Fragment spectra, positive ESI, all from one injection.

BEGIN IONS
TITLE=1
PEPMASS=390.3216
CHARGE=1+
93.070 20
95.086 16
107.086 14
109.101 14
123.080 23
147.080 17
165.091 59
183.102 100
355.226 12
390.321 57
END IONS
Ion C21H44NO5+, likely [M+NH4]+ of C21H40O5; structure open. This scan alone may not settle the call. (p = 0.76). tR 10.2 min.
Peaks:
  390.321: precursor
  183.102: C10H15O3+
  165.091: C10H13O2+
  147.080: C10H11O+
  123.080: C8H11O+
  109.101: C8H13+
  107.086: C8H11+
  95.086: C7H11+
  93.070: C7H9+

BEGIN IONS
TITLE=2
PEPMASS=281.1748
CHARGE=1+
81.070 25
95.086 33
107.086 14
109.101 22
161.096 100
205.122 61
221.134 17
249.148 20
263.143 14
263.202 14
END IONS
Ion C16H25O4+, likely [M+H]+ of C16H24O4; structure open. (p = 0.89). tR 10.2 min.
Peaks:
  249.148: C15H21O3+ (loss of CH4O)
  205.122: C13H17O2+ (loss of C3H8O2)
  161.096: C11H13O+
  109.101: C8H13+
  107.086: C8H11+
  95.086: C7H11+
  81.070: C6H9+

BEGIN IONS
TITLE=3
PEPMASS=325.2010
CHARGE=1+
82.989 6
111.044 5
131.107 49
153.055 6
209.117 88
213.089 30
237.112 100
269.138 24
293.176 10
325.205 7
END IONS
Ion C18H29O5+, likely [M+H]+ of C18H28O5; structure open. (p = 0.80). tR 10.2 min.
Peaks:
  325.205: precursor
  293.176: C17H25O4+ (loss of CH4O)
  269.138: C14H21O5+ (loss of C4H8)
  237.112: C13H17O4+ (loss of C5H12O)
  209.117: C12H17O3+
  153.055: C8H9O3+
  131.107: C7H15O2+
  111.044: C6H7O2+

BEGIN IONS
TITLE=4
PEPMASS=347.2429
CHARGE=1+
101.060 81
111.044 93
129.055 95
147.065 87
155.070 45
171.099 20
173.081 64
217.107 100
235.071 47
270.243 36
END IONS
[M+H]+ of C18H34O6; a weak lead is 6-O-[2-(2-hydroxyethoxy)ethyl] 1-O-octyl hexanedioate, CCCCCCCCOC(=O)CCCCC(=O)OCCOCCO or something close to it. Likely class: Fatty Acyls. (p = 0.51). tR 10.2 min.
Ranked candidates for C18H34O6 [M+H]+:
  6-O-[2-(2-hydroxyethoxy)ethyl] 1-O-octyl hexanedioate, CCCCCCCCOC(=O)CCCCC(=O)OCCOCCO: 0.27
  other: 0.73
Peaks:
  217.107: C10H17O5+
  173.081: C8H13O4+
  155.070: C8H11O3+
  147.065: C6H11O4+
  129.055: C6H9O3+
  111.044: C6H7O2+
  101.060: C5H9O2+

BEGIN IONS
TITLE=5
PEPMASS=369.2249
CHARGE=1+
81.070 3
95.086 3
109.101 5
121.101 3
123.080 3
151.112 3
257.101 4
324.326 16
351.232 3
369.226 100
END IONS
The ion is C18H34NaO6+. Likely class: Fatty Acyls. This ion alone may not settle the call. (p = 0.98). tR 10.2 min.
Peaks:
  369.226: precursor
  151.112: C10H15O+
  123.080: C8H11O+
  121.101: C9H13+
  109.101: C8H13+
  95.086: C7H11+
  81.070: C6H9+

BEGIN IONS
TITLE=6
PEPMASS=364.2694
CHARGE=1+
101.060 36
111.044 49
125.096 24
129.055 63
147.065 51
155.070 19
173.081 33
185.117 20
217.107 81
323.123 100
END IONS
Tentative composition C18H38NO6+. (p = 0.54). tR 10.2 min.
Peaks:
  185.117: C10H17O3+
  173.081: C8H13O4+
  155.070: C8H11O3+
  147.065: C6H11O4+
  129.055: C6H9O3+
  125.096: C8H13O+
  111.044: C6H7O2+
  101.060: C5H9O2+

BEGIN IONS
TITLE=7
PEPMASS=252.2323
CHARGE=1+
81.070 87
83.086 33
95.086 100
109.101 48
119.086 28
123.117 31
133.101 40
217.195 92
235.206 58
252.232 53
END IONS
Ion C16H30NO+, likely [M+H]+ of C16H29NO; structure open. (p = 0.81). tR 10.2 min.
Peaks:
  252.232: precursor
  235.206: C16H27O+ (loss of NH3)
  217.195: C16H25+ (loss of H2O + NH3)
  133.101: C10H13+
  123.117: C9H15+
  119.086: C9H11+
  109.101: C8H13+
  95.086: C7H11+
  83.086: C6H11+
  81.070: C6H9+

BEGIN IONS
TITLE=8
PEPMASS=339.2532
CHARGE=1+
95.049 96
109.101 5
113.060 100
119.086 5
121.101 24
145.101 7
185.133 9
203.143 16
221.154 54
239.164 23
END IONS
Ion C20H35O4+, likely [M+H]+ of C20H34O4; structure open. (p = 0.88). tR 10.2 min.
Peaks:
  239.164: C14H23O3+
  221.154: C14H21O2+
  185.133: C14H17+
  145.101: C11H13+
  121.101: C9H13+
  119.086: C9H11+
  113.060: C6H9O2+
  109.101: C8H13+
  95.049: C6H7O+

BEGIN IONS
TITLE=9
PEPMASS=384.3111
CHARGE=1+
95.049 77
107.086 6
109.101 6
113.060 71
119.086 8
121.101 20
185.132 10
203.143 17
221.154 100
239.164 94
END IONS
Formula candidates: C22H42NO4+ (84% of fragment height). Top candidate: [M+H]+ of C22H41NO4. If C22H42NO4+: main product ions: 239.164 C14H23O3+, 203.143 C14H19O+, 185.132 C14H17+, 121.101 C9H13+, 119.086 C9H11+, 113.060 C6H9O2+, 109.101 C8H13+, 107.086 C8H11+, 95.049 C6H7O+. tR 10.2 min.

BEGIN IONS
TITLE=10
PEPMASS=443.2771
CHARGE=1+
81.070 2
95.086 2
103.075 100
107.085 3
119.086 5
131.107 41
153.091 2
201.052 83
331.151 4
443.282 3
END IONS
Tentative composition C20H44O8P+. (p = 0.54). tR 10.2 min.
Peaks:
  443.282: precursor
  201.052: C5H14O6P+
  131.107: C7H15O2+
  119.086: C9H11+
  103.075: C5H11O2+

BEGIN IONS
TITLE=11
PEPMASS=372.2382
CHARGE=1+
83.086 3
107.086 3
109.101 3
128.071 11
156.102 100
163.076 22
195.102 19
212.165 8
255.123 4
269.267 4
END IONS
Tentative composition C19H34NO6+. This ion alone may not settle the call. (p = 0.56). tR 10.2 min.
Peaks:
  255.123: C13H19O5+
  212.165: C12H22NO2+
  195.102: C11H15O3+
  163.076: C10H11O2+
  156.102: C8H14NO2+
  128.071: C6H10NO2+

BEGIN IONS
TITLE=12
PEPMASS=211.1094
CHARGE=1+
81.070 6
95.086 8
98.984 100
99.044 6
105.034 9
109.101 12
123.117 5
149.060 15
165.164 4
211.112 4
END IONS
Ion C8H20O4P+, likely [M+H]+ of C8H19O4P; structure open. Likely class: Organic phosphoric acids and derivatives. (p = 0.74). tR 10.3 min.
Ranked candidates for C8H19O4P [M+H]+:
  Di-n-butyl phosphate, CCCCOP(=O)(O)OCCCC: 0.36
  other: 0.64
Peaks:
  211.112: precursor
  109.101: C8H13+
  98.984: H4O4P+
  95.086: C7H11+
  81.070: C6H9+

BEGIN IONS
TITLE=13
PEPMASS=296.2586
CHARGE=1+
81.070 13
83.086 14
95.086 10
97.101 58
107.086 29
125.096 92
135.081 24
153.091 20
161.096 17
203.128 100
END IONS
The ion is C18H34NO2+. (p = 0.97). tR 10.3 min.
Peaks:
  161.096: C11H13O+
  153.091: C9H13O2+
  135.081: C9H11O+
  125.096: C8H13O+
  107.086: C8H11+
  97.101: C7H13+
  95.086: C7H11+
  83.086: C6H11+
  81.070: C6H9+

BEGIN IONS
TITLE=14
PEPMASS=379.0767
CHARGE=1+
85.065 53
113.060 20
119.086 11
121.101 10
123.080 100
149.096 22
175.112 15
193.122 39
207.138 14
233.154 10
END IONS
Small ions: 149.096 C10H13O+, 123.080 C8H11O+, 121.101 C9H13+, 119.086 C9H11+, 113.060 C6H9O2+, 85.065 C5H9O+. Formula candidates: C19H20ClO4S+ (96% of fragment height). tR 10.3 min.

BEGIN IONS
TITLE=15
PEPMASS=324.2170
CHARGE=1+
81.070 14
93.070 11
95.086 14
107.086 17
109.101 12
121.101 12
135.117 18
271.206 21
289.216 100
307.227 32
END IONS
Tentative composition C18H30NO4+. This ion alone may not settle the call. tR 10.3 min.

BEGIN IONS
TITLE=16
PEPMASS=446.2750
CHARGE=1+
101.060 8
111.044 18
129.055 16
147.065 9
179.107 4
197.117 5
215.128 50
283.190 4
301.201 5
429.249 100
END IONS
Tentatively CC1(C)COC(=O)CCCCC(=O)OCC(C)(C)COC(=O)CCCCC(=O)OC1 (C22H36O8, [M+NH4]+). (p = 0.66). tR 10.3 min.
Ranked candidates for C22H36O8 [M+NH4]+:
  CC1(C)COC(=O)CCCCC(=O)OCC(C)(C)COC(=O)CCCCC(=O)OC1: 0.66
  other: 0.34
Peaks:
  429.249: C22H37O8+ (loss of NH3)
  301.201: C16H29O5+
  283.190: C16H27O4+
  215.128: C11H19O4+
  197.117: C11H17O3+
  179.107: C11H15O2+
  147.065: C6H11O4+
  129.055: C6H9O3+
  111.044: C6H7O2+
  101.060: C5H9O2+

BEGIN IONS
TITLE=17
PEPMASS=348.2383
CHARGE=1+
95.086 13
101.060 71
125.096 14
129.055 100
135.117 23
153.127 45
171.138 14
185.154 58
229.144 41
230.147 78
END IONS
Tentative composition C17H34NO6+. (p = 0.64). tR 10.4 min.
Peaks:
  229.144: C12H21O4+
  185.154: C11H21O2+
  171.138: C10H19O2+
  153.127: C10H17O+
  135.117: C10H15+
  129.055: C6H9O3+
  125.096: C8H13O+
  101.060: C5H9O2+
  95.086: C7H11+

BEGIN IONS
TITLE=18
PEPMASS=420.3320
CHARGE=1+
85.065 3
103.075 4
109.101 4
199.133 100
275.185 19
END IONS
Tentative composition C22H46NO6+. This ion alone may not settle the call. (p = 0.68). tR 10.4 min.
Peaks:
  275.185: C14H27O5+
  199.133: C11H19O3+
  109.101: C8H13+

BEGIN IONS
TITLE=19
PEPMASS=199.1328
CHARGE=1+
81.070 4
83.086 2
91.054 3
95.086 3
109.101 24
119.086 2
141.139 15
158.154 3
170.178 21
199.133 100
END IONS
The ion is C11H19O3+. tR 10.4 min.

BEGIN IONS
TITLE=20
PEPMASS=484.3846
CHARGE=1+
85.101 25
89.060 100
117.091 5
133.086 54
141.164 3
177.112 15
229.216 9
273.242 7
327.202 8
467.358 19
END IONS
[M+NH4]+ of C24H50O8; a weak lead is CCCCCCCCCCOCCOCCOCCOCCOCCOCCOCCO or something close to it. Likely class: Organooxygen compounds. (p = 0.66). tR 10.4 min.
Ranked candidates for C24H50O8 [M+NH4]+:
  CCCCCCCCCCOCCOCCOCCOCCOCCOCCOCCO: 0.66
  other: 0.34
Peaks:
  467.358: C24H51O8+ (loss of NH3)
  327.202: C14H31O8+
  229.216: C14H29O2+
  177.112: C8H17O4+
  133.086: C6H13O3+
  117.091: C6H13O2+
  89.060: C4H9O2+
  85.101: C6H13+

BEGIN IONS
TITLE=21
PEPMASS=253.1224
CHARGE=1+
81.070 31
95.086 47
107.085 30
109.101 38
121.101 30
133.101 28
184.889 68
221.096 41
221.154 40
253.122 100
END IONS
Tentative composition C17H17O2+. tR 10.4 min.

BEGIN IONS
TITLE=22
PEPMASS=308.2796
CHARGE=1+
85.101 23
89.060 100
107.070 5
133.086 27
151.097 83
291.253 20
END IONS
[M+NH4]+ of C16H34O4; a weak lead is 2-[2-(2-decoxyethoxy)ethoxy]ethanol, CCCCCCCCCCOCCOCCOCCO or something close to it. Likely class: Organooxygen compounds. (p = 0.56). tR 10.4 min.
Ranked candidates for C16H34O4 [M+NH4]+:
  2-[2-(2-decoxyethoxy)ethoxy]ethanol, CCCCCCCCCCOCCOCCOCCO: 0.56
  2-[2-[2-(8-methylnonoxy)ethoxy]ethoxy]ethanol, CC(C)CCCCCCCOCCOCCOCCO: 0.11
  other: 0.33
Peaks:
  291.253: C16H35O4+ (loss of NH3)
  151.097: C6H15O4+
  107.070: C4H11O3+
  85.101: C6H13+

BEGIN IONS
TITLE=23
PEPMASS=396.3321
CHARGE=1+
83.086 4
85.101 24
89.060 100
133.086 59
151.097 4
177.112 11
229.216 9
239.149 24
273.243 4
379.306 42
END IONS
[M+NH4]+ of C20H42O6; a weak lead is 2-[2-[2-[2-(2-decoxyethoxy)ethoxy]ethoxy]ethoxy]ethanol, CCCCCCCCCCOCCOCCOCCOCCOCCO or something close to it. (p = 0.51). tR 10.4 min.
Ranked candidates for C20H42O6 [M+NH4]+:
  2-[2-[2-[2-(2-decoxyethoxy)ethoxy]ethoxy]ethoxy]ethanol, CCCCCCCCCCOCCOCCOCCOCCOCCO: 0.51
  CCCCC(C)CCCCOCCOCCOCCOCCOCCO: 0.06
  CCCCCCC(C)CCOCCOCCOCCOCCOCCO: 0.05
  CC(C)CCCCCCCOCCOCCOCCOCCOCCO: 0.04
  CCCCCC(C)CCCOCCOCCOCCOCCOCCO: 0.04
  other: 0.30
Peaks:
  379.306: C20H43O6+ (loss of NH3)
  239.149: C10H23O6+
  177.112: C8H17O4+
  151.097: C6H15O4+
  133.086: C6H13O3+
  89.060: C4H9O2+
  85.101: C6H13+

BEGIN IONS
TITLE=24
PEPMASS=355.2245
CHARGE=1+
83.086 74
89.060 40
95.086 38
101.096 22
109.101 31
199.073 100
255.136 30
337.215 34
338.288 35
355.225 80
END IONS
Tentative composition C21H32NaO3+. This scan alone may not settle the call. (p = 0.80). tR 10.4 min.
Peaks:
  355.225: precursor
  337.215: C21H30NaO2+ (loss of H2O)
  255.136: C15H20NaO2+
  199.073: C11H12NaO2+
  109.101: C8H13+
  101.096: C6H13O+
  95.086: C7H11+
  83.086: C6H11+

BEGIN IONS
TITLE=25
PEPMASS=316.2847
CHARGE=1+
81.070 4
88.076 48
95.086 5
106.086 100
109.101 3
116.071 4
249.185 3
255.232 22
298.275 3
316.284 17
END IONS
[M+H]+ of C18H37NO3; a weak lead is N,N-bis(2-hydroxyethyl)tetradecanamide, CCCCCCCCCCCCCC(=O)N(CCO)CCO or something close to it. (p = 0.53). tR 10.5 min.
Ranked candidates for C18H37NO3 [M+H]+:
  N,N-bis(2-hydroxyethyl)tetradecanamide, CCCCCCCCCCCCCC(=O)N(CCO)CCO: 0.53
  other: 0.47
Peaks:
  316.284: precursor
  255.232: C16H31O2+ (loss of C2H7NO)
  116.071: C5H10NO2+
  106.086: C4H12NO2+
  95.086: C7H11+
  88.076: C4H10NO+
  81.070: C6H9+

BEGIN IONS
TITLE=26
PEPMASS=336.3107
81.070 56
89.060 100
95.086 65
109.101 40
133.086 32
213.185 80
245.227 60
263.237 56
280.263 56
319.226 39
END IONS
Ion C18H42NO4+, likely [M+NH4]+ of C18H38O4; structure open. (p = 0.76). tR 10.5 min.
Peaks:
  109.101: C8H13+
  95.086: C7H11+
  81.070: C6H9+

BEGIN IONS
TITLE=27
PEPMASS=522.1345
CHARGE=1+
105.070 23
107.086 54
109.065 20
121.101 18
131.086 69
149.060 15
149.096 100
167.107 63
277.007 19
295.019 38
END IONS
Small ions: 167.107 C10H15O2+, 149.096 C10H13O+, 131.086 C10H11+, 121.101 C9H13+, 109.065 C7H9O+, 107.086 C8H11+, 105.070 C8H9+. tR 10.5 min.

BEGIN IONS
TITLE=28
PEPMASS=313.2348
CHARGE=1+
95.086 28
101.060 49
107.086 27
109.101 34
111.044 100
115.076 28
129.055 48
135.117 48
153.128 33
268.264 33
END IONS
Small ions: 111.044 C6H7O2+, 109.101 C8H13+, 107.086 C8H11+, 101.060 C5H9O2+, 95.086 C7H11+. tR 10.5 min.

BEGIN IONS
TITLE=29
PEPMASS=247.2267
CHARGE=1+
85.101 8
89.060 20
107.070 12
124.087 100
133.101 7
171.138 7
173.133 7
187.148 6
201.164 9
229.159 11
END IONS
Ion C14H31O3+, likely [M+H]+ of C14H30O3; structure open. tR 10.5 min.

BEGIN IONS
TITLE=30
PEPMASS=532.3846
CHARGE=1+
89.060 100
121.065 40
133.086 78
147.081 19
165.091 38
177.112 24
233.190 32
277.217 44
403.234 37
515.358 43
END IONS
[M+NH4]+ of C28H50O8, probably CC(C)(C)CC(C)(C)c1ccc(OCCOCCOCCOCCOCCOCCOCCO)cc1. (p = 0.76). tR 10.5 min.
Ranked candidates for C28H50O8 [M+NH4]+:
  CC(C)(C)CC(C)(C)c1ccc(OCCOCCOCCOCCOCCOCCOCCO)cc1: 0.76
  other: 0.24
Peaks:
  515.358: C28H51O8+ (loss of NH3)
  403.234: C20H35O8+ from *c1ccc(OCCOCCOCCOCCOCCOCCOCCO)cc1
  277.217: C18H29O2+ from *CCOCCOc1ccc(C(C)(C)CC(C)(C)C)cc1
  233.190: C16H25O+ from *CCOc1ccc(C(C)(C)CC(C)(C)C)cc1
  165.091: C10H13O2+
  147.081: C10H11O+
  121.065: C8H9O+

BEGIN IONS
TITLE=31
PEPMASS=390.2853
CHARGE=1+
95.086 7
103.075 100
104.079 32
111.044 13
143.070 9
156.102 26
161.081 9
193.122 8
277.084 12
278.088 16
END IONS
Tentative composition C20H40NO6+. (p = 0.52). tR 10.5 min.
Peaks:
  193.122: C12H17O2+
  161.081: C7H13O4+
  156.102: C8H14NO2+
  143.070: C7H11O3+
  111.044: C6H7O2+
  103.075: C5H11O2+
  95.086: C7H11+

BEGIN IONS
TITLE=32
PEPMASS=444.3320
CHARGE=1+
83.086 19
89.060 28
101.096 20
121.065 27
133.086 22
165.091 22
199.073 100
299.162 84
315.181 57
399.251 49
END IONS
The ion is C24H46NO6+. Much of the strong signal is not assigned to this ion. tR 10.5 min.

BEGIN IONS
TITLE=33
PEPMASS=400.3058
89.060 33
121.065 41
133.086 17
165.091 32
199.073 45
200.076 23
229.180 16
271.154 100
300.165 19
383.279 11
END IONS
[M+NH4]+ of C22H38O5; a weak lead is Triton X-45(n=4), CC(C)(C)CC(C)(C)c1ccc(OCCOCCOCCOCCO)cc1 or something close to it. (p = 0.51). tR 10.5 min.
Ranked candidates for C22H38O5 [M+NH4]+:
  Triton X-45(n=4), CC(C)(C)CC(C)(C)c1ccc(OCCOCCOCCOCCO)cc1: 0.35
  other: 0.65
Peaks:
  383.279: C22H39O5+ (loss of NH3)
  271.154: C14H23O5+
  229.180: C13H25O3+
  165.091: C10H13O2+
  121.065: C8H9O+

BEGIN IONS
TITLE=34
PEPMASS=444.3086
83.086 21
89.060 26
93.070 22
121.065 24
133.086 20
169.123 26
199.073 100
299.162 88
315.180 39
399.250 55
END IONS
Tentative composition C20H47NO7P+. This scan alone may not settle the call. (p = 0.83). tR 10.5 min.
Peaks:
  399.250: C18H40O7P+ (loss of C2H7N)
  299.162: C12H28O6P+
  199.073: C6H16O5P+
  169.123: C10H17O2+
  133.086: C6H13O3+
  121.065: C8H9O+
  93.070: C7H9+
  89.060: C4H9O2+
  83.086: C6H11+

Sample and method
Source given for the study: environmental samples
Acquired on: Q Exactive
Study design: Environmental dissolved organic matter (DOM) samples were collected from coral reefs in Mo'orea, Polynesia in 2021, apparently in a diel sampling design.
Setting: coral reef
Material: reef water dissolved organic matter
Study: Moorea2021 Diel PearlJam Recharge
